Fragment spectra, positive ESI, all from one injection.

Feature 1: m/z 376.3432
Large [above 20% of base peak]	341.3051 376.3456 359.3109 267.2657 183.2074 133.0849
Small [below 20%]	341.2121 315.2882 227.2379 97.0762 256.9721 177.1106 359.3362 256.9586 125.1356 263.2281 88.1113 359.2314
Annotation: Mass differences fit H2O + NH3 to 341.3051. Fragments with one fitting formula: 97.0762 C5H9N2+, 88.1113 C5H14N+. RT = 3.5 min

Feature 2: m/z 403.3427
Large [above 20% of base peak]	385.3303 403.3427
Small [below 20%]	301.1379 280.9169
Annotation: Candidate ion formulas, none certain: C23H47O5+ (score 0.64, explains 41%); C24H43N4O+ (score 0.35, explains 49%). If right, neutral C23H46O5, [M+H]+. RT = 3.5 min

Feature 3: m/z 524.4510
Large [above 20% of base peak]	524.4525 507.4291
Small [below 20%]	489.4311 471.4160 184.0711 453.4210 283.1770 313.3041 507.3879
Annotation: Tentative composition C28H62NO7+. This spectrum alone may not be enough to confirm it. RT = 3.5 min

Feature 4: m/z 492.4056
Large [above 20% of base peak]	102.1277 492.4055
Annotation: Tentative composition C30H54NO4+. This scan alone may not settle the call. Estimated probability 0.72. RT = 3.5 min.
Peaks: 492.4055: C30H54NO4+ precursor; 102.1277: C6H16N+

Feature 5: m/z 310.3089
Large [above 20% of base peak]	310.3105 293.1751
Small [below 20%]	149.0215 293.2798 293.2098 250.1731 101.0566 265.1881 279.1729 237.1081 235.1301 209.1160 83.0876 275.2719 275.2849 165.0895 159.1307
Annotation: Tentative composition C20H40NO+. This scan alone may not settle the call. RT = 3.5 min

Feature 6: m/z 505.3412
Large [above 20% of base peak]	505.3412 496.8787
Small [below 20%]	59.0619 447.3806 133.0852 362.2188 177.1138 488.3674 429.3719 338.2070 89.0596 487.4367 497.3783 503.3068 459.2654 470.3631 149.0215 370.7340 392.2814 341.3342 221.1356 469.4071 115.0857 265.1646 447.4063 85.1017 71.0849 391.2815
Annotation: Fragments with one fitting formula: 115.0857 C5H11N2O+, 89.0596 C4H9O2+. RT = 3.7 min

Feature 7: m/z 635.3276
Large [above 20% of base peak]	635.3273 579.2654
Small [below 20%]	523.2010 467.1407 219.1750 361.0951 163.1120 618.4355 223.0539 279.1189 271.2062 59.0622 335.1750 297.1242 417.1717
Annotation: Mass differences fit C4H8 to 579.2654. Fragments with one fitting formula: 163.1120 C11H15O+. RT = 3.7 min

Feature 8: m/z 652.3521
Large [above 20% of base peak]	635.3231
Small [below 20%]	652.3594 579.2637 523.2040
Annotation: Tentative composition C34H56NO7P2+. Estimated probability 0.57. RT = 3.7 min.
Peaks: 652.3594: C34H56NO7P2+ precursor; 635.3231: C34H53O7P2+ (NH3 lost); 579.2637: C30H45O7P2+ (C4H11N lost)

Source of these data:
Study organism: Homo sapiens
Study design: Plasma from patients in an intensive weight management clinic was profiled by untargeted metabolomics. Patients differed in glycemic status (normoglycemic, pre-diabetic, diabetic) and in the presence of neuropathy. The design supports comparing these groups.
Clinical group: Pre-diabetic
Neuropathy: Neuropathy
Method: reversed-phase LC-MS QTOF positive mode
Project: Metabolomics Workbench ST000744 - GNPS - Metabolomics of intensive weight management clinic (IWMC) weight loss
